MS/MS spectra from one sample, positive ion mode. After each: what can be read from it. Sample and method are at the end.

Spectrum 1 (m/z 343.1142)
340.9076:1304;326.0873:10000 C14H16NO8+ (NH3 lost);270.1442:486;200.2072:414;195.8881:409;195.8091:406;195.7713:346;150.0548:2629 C8H8NO2+;131.1278:343;131.0640:363;131.0089:360;120.0650:495 C4H10NO3+;93.9024:405;93.8621:355
Assignment: Ion formula probably C14H19N2O8+. A better scan would help confirm this. Estimated probability 0.86. RT = 233 s.
Chance of each structure for C14H15NO8 [M+NH4]+: Pancratistatin, O=C1NC2C(O)C(O)C(O)C(O)C2c2cc3c(c(O)c21)OCO3, p=0.20; none of these, p=0.80

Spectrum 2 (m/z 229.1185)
211.1078:2180 C10H15N2O3+ (H2O lost);195.8531:239;183.1129:10000 C9H15N2O2+ (CH2O2 lost);118.0863:574 C5H12NO2+;116.0706:3486 C5H10NO2+;72.0807:229;70.0650:205;54.9228:248;54.9109:342;54.8965:236;54.8938:260
Assignment: [M+H]+ of C10H16N2O4; a weak lead is Pyroglutamylvaline, CC(C)C(NC(=O)C1CCC(=O)N1)C(=O)O or something close to it. Class: Carboxylic acids and derivatives. Estimated probability 0.51. RT = 234 s.
Chance of each structure for C10H16N2O4 [M+H]+: Pyroglutamylvaline, CC(C)C(NC(=O)C1CCC(=O)N1)C(=O)O, p=0.31; 3-(3,6-dioxo-5-propan-2-ylpiperazin-2-yl)propanoic acid, CC(C)C1NC(=O)C(CCC(=O)O)NC1=O, p=0.11; none of these, p=0.58

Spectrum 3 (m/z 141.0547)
130.9876:782;123.0441:2661 C7H7O2+ (H2O lost);120.0700:1055;113.0596:10000 C6H9O2+ (CO lost);99.0440:1829 C5H7O2+ (C2H2O lost);95.0490:3208 C6H7O+ (CH2O2 lost);93.8985:851;71.0490:1760 C4H7O+ (C3H2O2 lost);54.9391:856;54.9275:1086;54.9158:1458;54.9077:816;54.9041:1382;54.8952:1520
Assignment: C7H9O3+; most likely C7H8O3 as [M+H]+. No structure assigned. Estimated probability 0.72. RT = 237 s

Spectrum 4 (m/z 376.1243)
352.8838:1243;343.1196:1168;341.0876:3843;340.8562:3296;323.0764:4824 C15H15O8+ (2 H2O + NH3 lost);270.1789:1404;249.0749:1180 C13H13O5+;200.2081:1312;200.0920:5571 C9H14NO4+;183.0652:10000 C9H11O4+;137.0598:8721 C8H9O2+;131.0958:1232;131.0051:1213;120.0806:1187
Assignment: Ion formula probably C15H22NO10+. A better scan would help confirm this. Estimated probability 0.84. RT = 237 s

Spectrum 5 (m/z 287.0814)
270.1564:676;269.1495:646;262.7094:776;200.2068:1040;195.9443:676;195.8613:1103;177.0676:10000 C7H14O3P+;131.1201:788;131.1074:688;131.0184:808;131.0078:617;120.0691:659;93.8988:624;93.8634:859
Assignment: [M+H]+ of C9H20O6P2; best candidate, uncertain: CCC1(COP(C)(=O)OC)COP(C)(=O)OC1. A better scan would help confirm this. Estimated probability 0.52. RT = 240 s.
Chance of each structure for C9H20O6P2 [M+H]+: CCC1(COP(C)(=O)OC)COP(C)(=O)OC1, p=0.52; none of these, p=0.48

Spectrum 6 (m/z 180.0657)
162.0553:3093 C9H8NO2+ (H2O lost);136.0757:1403 C8H10NO+ (CO2 lost);120.0747:989;105.0334:10000 C7H5O+ (C2H5NO2 lost);94.0651:1053 C6H8N+ (C3H2O3 lost);54.9447:965;54.9355:877;54.9330:934;54.9209:1182;54.9193:1100;54.9161:896;54.9067:1617;54.8998:952;54.8930:1653
Assignment: [M+H]+ of C9H9NO3; probably Hippuric acid, O=C(O)CNC(=O)c1ccccc1 or a near isomer. Class: Benzene and substituted derivatives. Estimated probability 0.72. RT = 241 s.
Chance of each structure for C9H9NO3 [M+H]+: Hippuric acid, O=C(O)CNC(=O)c1ccccc1, p=0.35; none of these, p=0.65

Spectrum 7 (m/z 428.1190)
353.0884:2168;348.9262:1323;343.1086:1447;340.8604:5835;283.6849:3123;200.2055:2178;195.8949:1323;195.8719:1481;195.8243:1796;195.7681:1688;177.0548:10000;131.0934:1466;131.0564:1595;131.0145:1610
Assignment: Ion formula probably C18H22NO11+. A better scan would help confirm this. Some main peaks are unassigned, so the spectrum may be mixed. RT = 242 s

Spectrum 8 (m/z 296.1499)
270.1566:334;237.0757:10000 C12H13O5+ (C3H9N lost);200.2070:505;195.9999:357;195.9216:447;195.7685:386;144.1018:556 C7H14NO2+;135.0439:1808 C8H7O2+;131.0570:366;131.0502:334;107.0490:1068 C7H7O+;93.8999:321;93.8626:352;85.0283:720 C4H5O2+
Assignment: Ion formula probably C15H22NO5+. A better scan would help confirm this. Estimated probability 0.87. RT = 246 s

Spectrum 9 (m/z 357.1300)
352.8640:237;343.1308:200;340.9016:651;340.1028:10000 C15H18NO8+ (NH3 lost);322.0924:1177 C15H16NO7+ (H2O + NH3 lost);304.0820:4807;260.0920:458 C14H14NO4+ (CH7NO4 lost);200.2068:226;188.0708:336;181.0965:242;164.0707:1461 C9H10NO2+;130.9954:203
Assignment: Ion formula probably C15H21N2O8+. A better scan would help confirm this. Estimated probability 0.72. RT = 262 s

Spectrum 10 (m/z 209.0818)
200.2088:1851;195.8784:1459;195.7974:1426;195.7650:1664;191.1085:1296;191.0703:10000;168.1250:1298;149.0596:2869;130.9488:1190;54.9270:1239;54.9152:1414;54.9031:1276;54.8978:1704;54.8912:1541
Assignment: Precursor loses H2O to 191.0703, C2H4O2 to 149.0596. RT = 263 s

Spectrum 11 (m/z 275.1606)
270.1558:1421;257.1499:10000 C12H21N2O4+ (H2O lost);200.2054:1573;195.9281:841;195.8511:1219;131.0933:961;131.0450:1083 C4H7N2O3+;131.0420:1088;131.0150:801;130.9840:950;130.9808:1016;120.0741:984;93.8689:775;70.9211:885
Assignment: C12H23N2O5+; most likely C12H22N2O5 as [M+H]+. No structure assigned. A better scan would help confirm this. Estimated probability 0.72. RT = 269 s

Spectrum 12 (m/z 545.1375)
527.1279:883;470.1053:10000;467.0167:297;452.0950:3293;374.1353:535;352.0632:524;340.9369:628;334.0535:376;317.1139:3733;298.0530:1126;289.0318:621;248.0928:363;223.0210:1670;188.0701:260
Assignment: C21H29N4O9S2+; most likely C21H28N4O9S2 as [M+H]+. No structure assigned. RT = 274 s

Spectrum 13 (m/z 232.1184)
214.1075:10000 C10H16NO4+ (H2O lost);200.2067:1151;195.8345:923;186.1127:1952 C9H16NO3+ (CH2O2 lost);148.0605:7812 C5H10NO4+ (C5H8O lost);130.9565:759;130.9155:804;130.0498:10000 C5H8NO3+;54.9098:978;54.8981:1320
Assignment: C10H18NO5+; most likely C10H17NO5 as [M+H]+. No structure assigned. Estimated probability 0.82. RT = 282 s

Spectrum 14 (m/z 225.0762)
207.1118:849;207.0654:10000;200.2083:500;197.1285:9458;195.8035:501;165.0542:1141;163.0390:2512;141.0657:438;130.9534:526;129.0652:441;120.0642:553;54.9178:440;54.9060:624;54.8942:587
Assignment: Precursor loses H2O to 207.0654, C2H4O2 to 165.0542. RT = 283 s

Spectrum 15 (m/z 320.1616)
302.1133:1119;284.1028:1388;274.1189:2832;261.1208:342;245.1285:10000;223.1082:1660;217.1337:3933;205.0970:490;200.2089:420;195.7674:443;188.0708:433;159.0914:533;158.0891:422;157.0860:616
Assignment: Precursor loses C2H6O to 274.1189, C2H5NO2 to 245.1285. RT = 284 s

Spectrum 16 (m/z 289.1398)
271.1290:10000 C12H19N2O5+ (H2O lost);271.0266:1366;270.1533:1707;243.1341:3474 C11H19N2O4+ (CH2O2 lost);229.0170:3750;225.1239:2313;209.0810:3098 C11H13O4+ (CH8N2O2 lost);200.2093:1570;191.0706:2595 C11H11O3+ (CH10N2O3 lost);132.1019:2795 C6H14NO2+;131.0494:2798 C9H7O+;130.9951:1360;130.9403:1385;86.0964:4521 C5H12N+
Assignment: C12H21N2O6+; most likely C12H20N2O6 as [M+H]+. No structure assigned. Class: Carboxylic acids and derivatives. A better scan would help confirm this. Estimated probability 0.90. RT = 300 s

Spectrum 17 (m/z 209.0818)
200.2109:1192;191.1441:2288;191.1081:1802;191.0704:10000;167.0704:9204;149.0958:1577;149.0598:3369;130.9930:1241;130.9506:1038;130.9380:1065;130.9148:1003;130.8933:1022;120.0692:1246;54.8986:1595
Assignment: Precursor loses H2O to 191.0704, C2H2O to 167.0704, C2H4O2 to 149.0598. RT = 309 s

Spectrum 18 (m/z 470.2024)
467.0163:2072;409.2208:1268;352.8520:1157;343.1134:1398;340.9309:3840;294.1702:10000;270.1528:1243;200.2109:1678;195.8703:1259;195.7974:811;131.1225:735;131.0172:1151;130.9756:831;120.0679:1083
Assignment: Ion formula probably C22H32NO10+. A better scan would help confirm this. Some main peaks are unassigned, so the spectrum may be mixed. RT = 319 s

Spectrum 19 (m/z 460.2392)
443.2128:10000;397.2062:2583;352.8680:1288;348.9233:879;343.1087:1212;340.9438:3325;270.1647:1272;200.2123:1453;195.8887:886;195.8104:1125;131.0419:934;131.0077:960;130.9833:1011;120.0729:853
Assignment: Precursor loses NH3 to 443.2128. RT = 322 s

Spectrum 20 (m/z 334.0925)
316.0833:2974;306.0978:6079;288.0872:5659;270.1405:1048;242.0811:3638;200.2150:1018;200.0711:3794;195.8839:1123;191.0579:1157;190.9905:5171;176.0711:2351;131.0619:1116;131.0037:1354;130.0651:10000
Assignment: Precursor loses CO to 306.0978, CH2O2 to 288.0872. RT = 330 s

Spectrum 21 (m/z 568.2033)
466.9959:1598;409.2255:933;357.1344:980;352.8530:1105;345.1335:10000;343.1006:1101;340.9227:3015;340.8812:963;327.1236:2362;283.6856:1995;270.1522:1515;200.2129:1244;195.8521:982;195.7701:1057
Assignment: Ion formula probably C26H34NO13+. A better scan would help confirm this. RT = 351 s

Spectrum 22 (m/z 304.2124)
245.1387:10000 C12H21O5+ (C3H9N lost);227.1278:6167 C12H19O4+ (C3H11NO lost);203.0703:5801;200.2110:1628;145.0495:7144 C6H9O4+;143.1067:2527 C8H15O2+;130.9904:1074;130.9691:1086;130.9429:1125;130.9191:1652;130.9105:1379;125.0962:2793 C8H13O+;93.8604:1194;85.0281:3047 C4H5O2+
Assignment: Ion formula probably C15H30NO5+. Estimated probability 0.84. RT = 356 s

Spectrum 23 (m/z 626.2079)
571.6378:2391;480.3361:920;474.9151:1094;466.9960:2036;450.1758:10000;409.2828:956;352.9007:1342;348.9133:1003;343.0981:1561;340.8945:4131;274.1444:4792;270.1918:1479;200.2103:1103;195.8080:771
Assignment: The ion is C28H36NO15+. RT = 358 s

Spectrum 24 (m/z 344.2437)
340.9368:525;267.1593:9780 C15H23O4+ (C3H11NO lost);183.1378:468 C11H19O2+;165.1275:9536 C11H17O+;157.0495:998 C7H9O4+;147.1168:10000 C11H15+;144.1018:644 C7H14NO2+;137.1325:1108 C10H17+;123.1168:4475 C9H15+;121.1011:936 C9H13+;119.0855:1077 C9H11+;105.0698:1177 C8H9+;85.0283:798 C4H5O2+;81.0698:567 C6H9+
Assignment: Ion formula probably C18H34NO5+. Estimated probability 0.84. RT = 362 s

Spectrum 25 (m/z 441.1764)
409.2590:1160;352.8845:1108;343.1262:1298;340.9328:4114;270.1745:1213;265.1437:2037 C15H21O4+;265.1064:875 C14H17O5+;262.7036:964;247.1328:10000 C15H19O3+;229.1227:1094 C15H17O2+;200.2115:1415;131.0035:1271;130.9495:1104;120.0783:931
Assignment: Ion formula probably C21H29O10+. A better scan would help confirm this. Estimated probability 0.84. RT = 363 s

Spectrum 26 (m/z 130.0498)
120.0725:859;84.0443:10000 C4H6NO+ (CH2O2 lost);54.9084:591;54.9009:623;54.8946:915
Assignment: The ion is C5H8NO3+. Class: Carboxylic acids and derivatives. A better scan would help confirm this. Estimated probability 0.98. RT = 366 s.
Chance of each structure: Pyroglutamic acid, O=C1CCC(C(=O)O)N1 as [M+H]+, p=0.18; 4-hydroxy-2,3-dihydro-1H-pyrrole-2-carboxylic acid, O=C(O)C1CC(O)=CN1 as [M+H]+, p=0.10; glutamic acid, NC(CCC(=O)O)C(=O)O as [M+H-H2O]+, p=0.06; 1-formylazetidine-2-carboxylic acid, O=CN1CCC1C(=O)O as [M+H]+, p=0.05; none of these, p=0.61

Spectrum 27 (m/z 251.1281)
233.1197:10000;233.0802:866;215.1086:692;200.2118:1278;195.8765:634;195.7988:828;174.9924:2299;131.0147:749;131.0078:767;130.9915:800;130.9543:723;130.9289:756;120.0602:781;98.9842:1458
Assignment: Ion formula probably C14H19O4+. Another ion of the same compound would help confirm this. RT = 367 s

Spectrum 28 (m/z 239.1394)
221.1537:1429;221.1234:4077;203.1086:908;200.2102:1063;197.1284:5278 C10H17N2O2+ (C2H2O lost);195.7926:684;193.1316:733;134.0964:10000 C9H12N+;131.0064:679;131.0037:689;130.9635:663;130.9474:761;130.9227:651;120.0591:709
Assignment: C12H19N2O3+; most likely C12H18N2O3 as [M+H]+. No structure assigned. Class: Carboxylic acids and derivatives. A better scan would help confirm this. Estimated probability 0.90. RT = 371 s.
Chance of each structure for C12H18N2O3 [M+H]+: CC(=O)NC(CCCCn1cccc1)C(=O)O (in silico), p=0.10; CC(=O)c1cccn1CCCCC(N)C(=O)O (in silico), p=0.04; none of these, p=0.86

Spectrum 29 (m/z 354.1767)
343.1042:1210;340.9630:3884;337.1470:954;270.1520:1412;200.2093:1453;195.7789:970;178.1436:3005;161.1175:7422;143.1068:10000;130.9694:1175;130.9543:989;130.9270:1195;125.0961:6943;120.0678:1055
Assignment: Precursor loses C6H8O6 to 178.1436. RT = 374 s

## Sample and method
Sample origin: Homo sapiens
MS platform: LTQ Orbitrap
Study design: Postprandial urine metabolomics in a randomized, single-blinded, two-arm trial of bilberry (Vaccinium myrtillus) and blueberry (Vaccinium corymbosum) supplements. Urine was collected at baseline and several times after intake to follow metabolite kinetics. The data were used to test feature-based molecular networking with nutrition-specific spectral libraries.
Treatment: bilberry (Vaccinium myrtillus) supplement
Time: 360 min
Method: positive ionization, DDA, LTQ Orbitrap
Material: urine
Dataset: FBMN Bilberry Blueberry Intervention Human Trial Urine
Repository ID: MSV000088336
